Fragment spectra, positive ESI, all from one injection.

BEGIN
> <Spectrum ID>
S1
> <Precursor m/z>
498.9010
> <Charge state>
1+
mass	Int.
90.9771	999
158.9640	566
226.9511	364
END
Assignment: Probably not a sample metabolite as such: salt cluster ion, C7H3O10F6Na6+. Confidence 0.96. Observed at 454 s.

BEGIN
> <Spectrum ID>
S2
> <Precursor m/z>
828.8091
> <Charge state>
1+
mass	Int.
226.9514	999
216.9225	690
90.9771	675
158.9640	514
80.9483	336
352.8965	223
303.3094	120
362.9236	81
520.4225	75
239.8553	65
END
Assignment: Probably not a sample metabolite as such: salt cluster ion, C11H11O22ClNa13+. Confidence 0.81. Observed at 431 s.

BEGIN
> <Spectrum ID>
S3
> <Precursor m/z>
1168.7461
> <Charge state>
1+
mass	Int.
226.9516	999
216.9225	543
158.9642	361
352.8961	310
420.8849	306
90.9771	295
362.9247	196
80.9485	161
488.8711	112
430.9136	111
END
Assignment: Probably not a sample metabolite as such: salt cluster ion, C16O16ClF24Na10+. Confidence 0.55. Observed at 479 s.

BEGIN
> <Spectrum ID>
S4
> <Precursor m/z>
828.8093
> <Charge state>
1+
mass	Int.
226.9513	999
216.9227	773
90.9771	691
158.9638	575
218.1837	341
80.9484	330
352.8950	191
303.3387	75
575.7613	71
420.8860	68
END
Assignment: Probably not a sample metabolite as such: salt cluster ion, C11H11O22ClNa13+. Confidence 0.81. Observed at 452 s.

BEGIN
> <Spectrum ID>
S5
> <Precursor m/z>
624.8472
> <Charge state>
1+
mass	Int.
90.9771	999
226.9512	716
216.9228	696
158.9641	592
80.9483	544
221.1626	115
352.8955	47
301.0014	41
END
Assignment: Likely inorganic or metal-containing ion. Confidence 0.80. Observed at 432 s.

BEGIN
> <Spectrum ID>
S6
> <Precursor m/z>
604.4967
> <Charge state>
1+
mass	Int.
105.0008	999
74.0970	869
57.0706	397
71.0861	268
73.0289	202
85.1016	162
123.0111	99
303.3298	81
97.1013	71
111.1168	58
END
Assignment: Peaks explained: 105.0008 C3H5O2S+, 71.0861 C5H11+, 57.0706 C4H9+. Tentative composition C34H70NO5S+. Confidence 0.64. Observed at 448 s.

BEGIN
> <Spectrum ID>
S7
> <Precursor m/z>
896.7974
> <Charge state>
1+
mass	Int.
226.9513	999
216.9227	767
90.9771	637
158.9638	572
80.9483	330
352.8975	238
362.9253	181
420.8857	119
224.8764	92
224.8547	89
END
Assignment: Probably not a sample metabolite as such: salt cluster ion, C12H12O24ClNa14+. Confidence 0.86. Observed at 448 s.

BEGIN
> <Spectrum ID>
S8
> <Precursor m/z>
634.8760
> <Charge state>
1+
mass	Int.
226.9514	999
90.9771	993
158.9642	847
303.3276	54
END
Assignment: Likely inorganic or metal-containing ion. Confidence 0.80. Observed at 435 s.

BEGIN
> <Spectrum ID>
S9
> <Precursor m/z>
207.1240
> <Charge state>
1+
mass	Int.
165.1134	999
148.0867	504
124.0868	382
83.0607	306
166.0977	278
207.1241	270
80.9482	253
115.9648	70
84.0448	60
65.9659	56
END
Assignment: Neutral losses: C2H2O to 165.1134. Peaks explained: 166.0977 C8H12N3O+, 165.1134 C8H13N4+, 148.0867 C8H10N3+, 124.0868 C6H10N3+, 84.0448 C4H6NO+, 83.0607 C4H7N2+. Ion C10H15N4O+, likely [M+H]+ of C10H14N4O; structure open. Confidence 0.80. Observed at 475 s.

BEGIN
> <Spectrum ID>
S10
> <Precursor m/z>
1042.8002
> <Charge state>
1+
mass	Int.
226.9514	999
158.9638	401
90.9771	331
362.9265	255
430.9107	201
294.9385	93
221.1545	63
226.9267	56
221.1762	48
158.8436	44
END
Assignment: Probably not a sample metabolite as such: salt cluster ion, C15H11O26F6Na14+. Confidence 0.90. Observed at 450 s.

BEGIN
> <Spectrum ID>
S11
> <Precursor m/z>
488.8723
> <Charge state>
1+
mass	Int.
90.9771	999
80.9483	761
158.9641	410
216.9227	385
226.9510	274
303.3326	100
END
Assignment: Likely inorganic or metal-containing ion. Confidence 0.80. Observed at 431 s.

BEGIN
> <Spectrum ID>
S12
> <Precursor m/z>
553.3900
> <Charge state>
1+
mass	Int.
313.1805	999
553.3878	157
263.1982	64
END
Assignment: [M+Na]+ of C30H58O5S; probably CCCCCCCCCCCCOC(=O)CCSCCC(=O)OCCCCCCC(O)CCCCC or a near isomer. This ion alone may not settle the call. Confidence 0.78. Observed at 448 s.

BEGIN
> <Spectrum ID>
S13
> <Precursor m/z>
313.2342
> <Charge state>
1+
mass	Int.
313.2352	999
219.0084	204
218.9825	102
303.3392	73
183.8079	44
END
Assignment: Tentative composition C16H34NaO4+. This ion alone may not settle the call. Observed at 461 s.

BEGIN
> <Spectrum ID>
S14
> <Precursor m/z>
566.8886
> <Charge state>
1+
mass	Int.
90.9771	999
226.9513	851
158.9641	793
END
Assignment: Likely inorganic or metal-containing ion. Confidence 0.80. Observed at 466 s.

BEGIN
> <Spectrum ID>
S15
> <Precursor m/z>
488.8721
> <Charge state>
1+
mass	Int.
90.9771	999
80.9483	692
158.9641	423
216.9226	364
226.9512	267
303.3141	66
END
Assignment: Likely inorganic or metal-containing ion. Confidence 0.80. Observed at 479 s.

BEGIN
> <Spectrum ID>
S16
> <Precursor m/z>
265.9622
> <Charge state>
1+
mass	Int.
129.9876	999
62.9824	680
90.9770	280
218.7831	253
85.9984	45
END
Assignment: Likely inorganic or metal-containing ion. Confidence 0.80. Observed at 447 s.

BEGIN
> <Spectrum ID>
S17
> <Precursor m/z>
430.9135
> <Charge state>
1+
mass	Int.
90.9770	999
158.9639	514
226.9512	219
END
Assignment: Probably not a sample metabolite as such: salt cluster ion, C6H6O12Na7+. Confidence 0.84. Observed at 448 s.

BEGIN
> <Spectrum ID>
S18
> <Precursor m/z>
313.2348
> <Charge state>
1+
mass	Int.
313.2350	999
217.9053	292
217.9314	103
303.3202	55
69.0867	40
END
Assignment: Ion formula C16H34NaO4+; adduct and structure open. This ion alone may not settle the call. Observed at 439 s.

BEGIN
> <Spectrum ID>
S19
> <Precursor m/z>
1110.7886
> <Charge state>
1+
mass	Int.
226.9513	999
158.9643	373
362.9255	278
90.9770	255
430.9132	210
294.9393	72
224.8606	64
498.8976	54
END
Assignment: Probably not a sample metabolite as such: salt cluster ion, C16H12O28F6Na15+. Confidence 0.89. Observed at 469 s.

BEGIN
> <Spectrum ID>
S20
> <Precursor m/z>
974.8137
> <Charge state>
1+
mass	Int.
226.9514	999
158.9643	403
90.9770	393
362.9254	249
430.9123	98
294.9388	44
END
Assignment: Probably not a sample metabolite as such: salt cluster ion, C14H10O24F6Na13+. Confidence 0.88. Observed at 456 s.

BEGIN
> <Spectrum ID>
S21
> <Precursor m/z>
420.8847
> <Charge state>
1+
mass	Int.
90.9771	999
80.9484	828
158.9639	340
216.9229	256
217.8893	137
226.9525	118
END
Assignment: Likely inorganic or metal-containing ion. Confidence 0.80. Observed at 430 s.

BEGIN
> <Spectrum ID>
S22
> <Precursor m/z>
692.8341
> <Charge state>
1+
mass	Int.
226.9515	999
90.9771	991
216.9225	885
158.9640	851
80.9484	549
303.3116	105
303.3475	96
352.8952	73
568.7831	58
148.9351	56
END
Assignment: Likely inorganic or metal-containing ion. Confidence 0.80. Observed at 452 s.

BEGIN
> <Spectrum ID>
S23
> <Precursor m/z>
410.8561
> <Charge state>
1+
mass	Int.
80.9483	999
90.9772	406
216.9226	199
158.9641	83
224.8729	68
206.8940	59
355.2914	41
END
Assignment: Likely inorganic or metal-containing ion. Confidence 0.80. Observed at 430 s.

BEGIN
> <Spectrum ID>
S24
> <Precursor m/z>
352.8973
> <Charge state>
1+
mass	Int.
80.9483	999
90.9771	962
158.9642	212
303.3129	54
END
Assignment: Likely inorganic or metal-containing ion. Confidence 0.80. Observed at 456 s.

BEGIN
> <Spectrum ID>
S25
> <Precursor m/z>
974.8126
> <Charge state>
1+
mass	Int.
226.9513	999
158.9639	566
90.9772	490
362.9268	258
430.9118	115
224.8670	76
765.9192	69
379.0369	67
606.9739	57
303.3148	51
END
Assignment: Probably not a sample metabolite as such: salt cluster ion, C14H10O24F6Na13+. Confidence 0.88. Observed at 434 s.

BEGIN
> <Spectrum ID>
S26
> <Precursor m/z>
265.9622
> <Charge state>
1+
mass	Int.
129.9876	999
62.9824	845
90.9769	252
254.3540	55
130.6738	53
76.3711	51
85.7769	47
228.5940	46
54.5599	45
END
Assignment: Likely inorganic or metal-containing ion. Confidence 0.80. Observed at 440 s.

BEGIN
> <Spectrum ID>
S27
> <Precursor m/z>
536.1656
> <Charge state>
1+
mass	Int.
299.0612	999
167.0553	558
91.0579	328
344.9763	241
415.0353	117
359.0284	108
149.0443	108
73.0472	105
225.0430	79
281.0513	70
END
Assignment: Likely siloxane background ion. Confidence 0.95. Observed at 470 s.

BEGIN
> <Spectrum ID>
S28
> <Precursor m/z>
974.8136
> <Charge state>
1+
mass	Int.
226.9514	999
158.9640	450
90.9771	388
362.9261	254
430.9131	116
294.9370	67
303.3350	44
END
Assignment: Probably not a sample metabolite as such: salt cluster ion, C14H10O24F6Na13+. Confidence 0.88. Observed at 478 s.

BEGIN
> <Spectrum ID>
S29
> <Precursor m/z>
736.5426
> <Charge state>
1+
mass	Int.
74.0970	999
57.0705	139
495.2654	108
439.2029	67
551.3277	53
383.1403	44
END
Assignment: Low-mass fragments fit 74.0970 C4H12N+. Tentative formulas, best first: C46H75NO4P+ 0.12. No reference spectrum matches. Observed at 460 s.

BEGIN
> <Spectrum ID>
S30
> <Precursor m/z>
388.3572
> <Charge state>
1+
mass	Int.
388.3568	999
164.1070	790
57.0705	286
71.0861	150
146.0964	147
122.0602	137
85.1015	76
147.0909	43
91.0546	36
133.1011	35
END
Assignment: Fragments: 164.1070 C10H14NO+, 57.0705 C4H9+. Ion C26H46NO+, likely [M+H]+ of C26H45NO; structure open. Confidence 0.74. Observed at 431 s.

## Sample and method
Organism: Bacillus subtilis
Mass spectrometer: Q Exactive HF
Preparation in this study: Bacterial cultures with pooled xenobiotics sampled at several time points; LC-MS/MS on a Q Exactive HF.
Treatment: control (no xenobiotics)
Time: time point 7
Method: Q Exactive HF
Title: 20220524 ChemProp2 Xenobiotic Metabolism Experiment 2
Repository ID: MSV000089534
